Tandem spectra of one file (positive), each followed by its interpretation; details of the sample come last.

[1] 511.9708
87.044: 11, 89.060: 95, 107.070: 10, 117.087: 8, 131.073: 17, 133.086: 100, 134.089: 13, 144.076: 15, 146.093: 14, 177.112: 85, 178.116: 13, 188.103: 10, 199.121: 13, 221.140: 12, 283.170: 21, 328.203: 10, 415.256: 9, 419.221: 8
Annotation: Fragments with one fitting formula: 107.070 C4H11O3+, 89.060 C4H9O2+, 87.044 C4H7O2+. It comes off at 3.8 min.

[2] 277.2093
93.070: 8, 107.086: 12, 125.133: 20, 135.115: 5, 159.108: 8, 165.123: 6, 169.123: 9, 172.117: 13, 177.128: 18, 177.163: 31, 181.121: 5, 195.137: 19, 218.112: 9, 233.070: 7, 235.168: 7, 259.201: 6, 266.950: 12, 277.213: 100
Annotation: Neutral losses: H2O to 259.201. Fragments with one fitting formula: 125.133 C9H17+. Candidate ion formulas, none certain: C13H29N2O4+ 0.34. It comes off at 5.9 min.

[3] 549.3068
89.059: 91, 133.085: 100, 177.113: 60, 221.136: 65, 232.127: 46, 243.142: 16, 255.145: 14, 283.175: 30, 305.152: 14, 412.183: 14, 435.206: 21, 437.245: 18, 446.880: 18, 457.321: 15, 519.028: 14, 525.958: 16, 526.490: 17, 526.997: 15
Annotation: Best ion formula, uncertain: C23H49O14+. A better scan would help confirm this. Estimated probability 0.69. It comes off at 3.5 min.
Peak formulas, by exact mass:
- 89.059: C4H9O2+
- 133.085: C6H13O3+
- 177.113: C8H17O4+
- 255.145: C10H23O7+
- 283.175: C12H27O7+
- 435.206: C16H35O13+
Ranked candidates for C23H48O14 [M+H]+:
- OCCOCCOCCOCCOCCOC(CO)(CO)OCCOCCOCCOCCOCCO: 25%
- something else: 75%

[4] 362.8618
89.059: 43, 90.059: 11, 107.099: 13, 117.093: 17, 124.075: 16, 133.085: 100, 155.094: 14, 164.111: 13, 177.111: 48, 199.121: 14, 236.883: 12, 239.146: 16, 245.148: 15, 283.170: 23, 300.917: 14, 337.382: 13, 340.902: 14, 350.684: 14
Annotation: Fragments with one fitting formula: 117.093 C6H13O2+, 89.059 C4H9O2+. It comes off at 3.5 min.

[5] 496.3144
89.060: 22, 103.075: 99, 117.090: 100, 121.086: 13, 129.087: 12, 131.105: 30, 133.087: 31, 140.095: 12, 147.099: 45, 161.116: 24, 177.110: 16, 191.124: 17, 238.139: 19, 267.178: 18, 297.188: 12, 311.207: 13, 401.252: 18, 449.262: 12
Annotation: Fragments with one fitting formula: 121.086 C5H13O3+, 89.060 C4H9O2+. It comes off at 5.3 min.

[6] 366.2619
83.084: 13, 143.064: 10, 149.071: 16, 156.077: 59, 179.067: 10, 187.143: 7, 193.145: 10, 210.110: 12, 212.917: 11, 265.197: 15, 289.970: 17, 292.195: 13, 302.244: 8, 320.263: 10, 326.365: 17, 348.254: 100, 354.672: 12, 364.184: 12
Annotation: Neutral losses: H2O to 348.254. Fragments with one fitting formula: 83.084 C6H11+. It comes off at 5.0 min.

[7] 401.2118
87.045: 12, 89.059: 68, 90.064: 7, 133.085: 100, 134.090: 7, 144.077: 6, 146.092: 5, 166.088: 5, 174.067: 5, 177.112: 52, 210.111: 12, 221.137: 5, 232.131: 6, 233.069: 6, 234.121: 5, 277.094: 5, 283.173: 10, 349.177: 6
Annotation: Fragments with one fitting formula: 89.059 C4H9O2+, 87.045 C4H7O2+. It comes off at 3.6 min.

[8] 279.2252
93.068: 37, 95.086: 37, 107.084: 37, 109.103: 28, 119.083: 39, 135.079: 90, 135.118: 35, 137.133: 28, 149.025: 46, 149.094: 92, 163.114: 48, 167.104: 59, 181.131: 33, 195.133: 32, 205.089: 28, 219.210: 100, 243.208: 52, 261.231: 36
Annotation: Unknown. It comes off at 6.3 min.

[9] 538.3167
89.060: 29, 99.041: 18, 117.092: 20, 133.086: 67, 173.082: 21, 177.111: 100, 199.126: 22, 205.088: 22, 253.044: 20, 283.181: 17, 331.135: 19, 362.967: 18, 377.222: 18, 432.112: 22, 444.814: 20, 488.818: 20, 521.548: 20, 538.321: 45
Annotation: Fragments with one fitting formula: 89.060 C4H9O2+. Candidate ion formulas, none certain: C25H49NO9P+ 0.09. It comes off at 3.5 min.

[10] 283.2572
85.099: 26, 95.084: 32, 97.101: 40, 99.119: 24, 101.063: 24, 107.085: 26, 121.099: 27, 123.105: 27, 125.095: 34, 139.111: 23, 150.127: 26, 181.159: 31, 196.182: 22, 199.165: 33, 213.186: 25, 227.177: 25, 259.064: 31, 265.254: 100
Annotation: Unassigned. It comes off at 6.5 min.

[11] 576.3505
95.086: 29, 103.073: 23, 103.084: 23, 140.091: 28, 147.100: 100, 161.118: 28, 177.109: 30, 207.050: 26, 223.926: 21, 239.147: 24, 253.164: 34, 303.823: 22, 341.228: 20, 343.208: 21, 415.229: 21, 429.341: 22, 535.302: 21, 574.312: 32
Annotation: Fragments with one fitting formula: 95.086 C7H11+. It comes off at 4.7 min.

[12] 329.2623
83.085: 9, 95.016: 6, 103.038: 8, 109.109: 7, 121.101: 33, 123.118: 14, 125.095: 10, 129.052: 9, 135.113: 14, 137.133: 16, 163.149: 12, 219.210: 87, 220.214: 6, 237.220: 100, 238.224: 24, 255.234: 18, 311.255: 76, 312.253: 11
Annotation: Fragments with one fitting formula: 137.133 C10H17+, 123.118 C9H15+, 103.038 C4H7O3+, 83.085 C6H11+. Candidate ion formulas, none certain: C18H37N2OS+ 0.10. It comes off at 6.7 min.

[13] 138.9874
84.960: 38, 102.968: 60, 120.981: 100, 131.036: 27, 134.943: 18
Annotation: Likely inorganic or metal-containing ion. A better scan would help confirm this. Estimated probability 0.77. It comes off at 6.2 min.

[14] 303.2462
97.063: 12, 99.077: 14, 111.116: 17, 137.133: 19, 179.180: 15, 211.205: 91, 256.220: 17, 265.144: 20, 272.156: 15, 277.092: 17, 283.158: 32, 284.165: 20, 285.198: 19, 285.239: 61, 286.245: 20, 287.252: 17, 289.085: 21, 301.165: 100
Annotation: Fragments with one fitting formula: 111.116 C8H15+. It comes off at 6.5 min.

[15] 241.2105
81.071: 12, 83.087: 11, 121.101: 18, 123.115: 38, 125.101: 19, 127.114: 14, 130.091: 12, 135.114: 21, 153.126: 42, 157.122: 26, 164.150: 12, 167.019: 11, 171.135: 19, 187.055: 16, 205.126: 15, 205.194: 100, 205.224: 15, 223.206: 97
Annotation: Not annotated. It comes off at 6.9 min.

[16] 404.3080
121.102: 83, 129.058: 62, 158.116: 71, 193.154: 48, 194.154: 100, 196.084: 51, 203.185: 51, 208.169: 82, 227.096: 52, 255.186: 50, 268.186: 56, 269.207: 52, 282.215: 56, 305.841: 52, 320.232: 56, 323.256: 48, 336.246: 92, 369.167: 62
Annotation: Neutral losses: C5H8 to 336.246. Fragments with one fitting formula: 121.102 C9H13+. It comes off at 6.2 min.

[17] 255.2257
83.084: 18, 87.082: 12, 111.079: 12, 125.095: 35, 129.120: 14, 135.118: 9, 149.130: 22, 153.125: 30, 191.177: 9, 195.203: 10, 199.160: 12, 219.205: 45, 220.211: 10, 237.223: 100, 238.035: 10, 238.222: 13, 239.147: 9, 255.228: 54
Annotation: Neutral losses: 2 H2O to 219.205, C2H4O2 to 195.203. It comes off at 6.0 min.

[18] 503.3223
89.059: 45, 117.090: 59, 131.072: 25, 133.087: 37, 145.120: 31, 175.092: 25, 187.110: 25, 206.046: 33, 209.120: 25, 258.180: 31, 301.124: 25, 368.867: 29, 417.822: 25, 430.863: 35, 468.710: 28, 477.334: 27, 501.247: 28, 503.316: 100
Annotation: Best ion formula, uncertain: C24H48NaO9+. This ion alone may not settle the call. Some main peaks are unassigned, so the spectrum may be mixed. It comes off at 5.6 min.

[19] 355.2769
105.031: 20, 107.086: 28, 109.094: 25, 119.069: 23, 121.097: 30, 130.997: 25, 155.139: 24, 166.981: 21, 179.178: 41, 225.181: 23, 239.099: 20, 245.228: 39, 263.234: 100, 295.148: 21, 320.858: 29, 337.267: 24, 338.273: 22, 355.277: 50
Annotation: Neutral losses: H2O to 337.267. Fragments with one fitting formula: 119.069 C5H11O3+. It comes off at 7.1 min.

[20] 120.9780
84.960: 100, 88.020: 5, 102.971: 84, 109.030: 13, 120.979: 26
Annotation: Likely inorganic or metal-containing ion. A better scan would help confirm this. Estimated probability 0.74. It comes off at 5.0 min.

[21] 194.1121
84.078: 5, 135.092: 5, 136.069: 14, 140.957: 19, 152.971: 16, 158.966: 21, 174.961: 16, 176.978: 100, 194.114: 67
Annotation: Likely inorganic or metal-containing ion. A better scan would help confirm this. Estimated probability 0.77. It comes off at 4.8 min.

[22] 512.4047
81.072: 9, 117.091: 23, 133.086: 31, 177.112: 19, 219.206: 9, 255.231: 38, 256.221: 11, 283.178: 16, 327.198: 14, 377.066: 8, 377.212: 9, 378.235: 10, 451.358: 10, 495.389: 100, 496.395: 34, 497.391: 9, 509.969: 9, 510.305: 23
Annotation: Not annotated. It comes off at 6.6 min.

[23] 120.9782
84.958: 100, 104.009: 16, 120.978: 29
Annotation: Likely inorganic or metal-containing ion. Estimated probability 0.80. It comes off at 4.4 min.

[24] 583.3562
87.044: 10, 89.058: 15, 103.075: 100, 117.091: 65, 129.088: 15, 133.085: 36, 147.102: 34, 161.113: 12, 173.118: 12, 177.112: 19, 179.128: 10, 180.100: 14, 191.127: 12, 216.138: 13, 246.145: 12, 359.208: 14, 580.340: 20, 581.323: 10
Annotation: Fragments with one fitting formula: 89.058 C4H9O2+, 87.044 C4H7O2+. It comes off at 4.9 min.

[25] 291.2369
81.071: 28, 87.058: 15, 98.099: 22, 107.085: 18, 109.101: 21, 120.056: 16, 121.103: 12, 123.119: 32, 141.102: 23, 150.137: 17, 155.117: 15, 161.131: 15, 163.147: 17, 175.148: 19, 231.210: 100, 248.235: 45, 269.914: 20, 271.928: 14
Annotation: Fragments with one fitting formula: 123.119 C9H15+, 121.103 C9H13+, 81.071 C6H9+. It comes off at 5.7 min.

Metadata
Organism or sample type: Homo sapiens
MS platform: maXis
Sample: clinical group: healthy; method: C18 reverse phase, ESI positive, maXis; extract: ethanol-water 1:1; material: facial skin swab
Title: Shiseido skin samples
